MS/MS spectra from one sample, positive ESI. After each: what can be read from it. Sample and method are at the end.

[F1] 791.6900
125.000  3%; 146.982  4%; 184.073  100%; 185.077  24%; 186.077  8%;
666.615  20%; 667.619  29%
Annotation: A weak lead: SM 40:0;O2, C45H93N2O6P, [M+H]+. The selected precursor is its M+2 isotope peak. It comes off at 1417 s.

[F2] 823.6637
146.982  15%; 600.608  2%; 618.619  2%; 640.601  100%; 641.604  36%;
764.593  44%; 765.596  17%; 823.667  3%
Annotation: Likely formula C46H93N2O6P ([M+Na]+, ion C46H93N2NaO6P+). Class: Sphingolipids. It comes off at 1419 s.
Assigned peaks: m/z 823.667 C46H93N2NaO6P+ (precursor) | m/z 764.593 C43H84NNaO6P+ (loss of C3H9N) | m/z 146.982 C2H5NaO4P+

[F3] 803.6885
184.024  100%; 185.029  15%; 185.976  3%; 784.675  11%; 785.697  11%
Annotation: Ion formula probably C46H94N2O6P+. The selected precursor is its M+2 isotope peak. It comes off at 1429 s.

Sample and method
Mass spectrometer: LTQ Velos ETD
Run type: pooled QC
Method: LC-MS/MS lipidomics positive mode
Title: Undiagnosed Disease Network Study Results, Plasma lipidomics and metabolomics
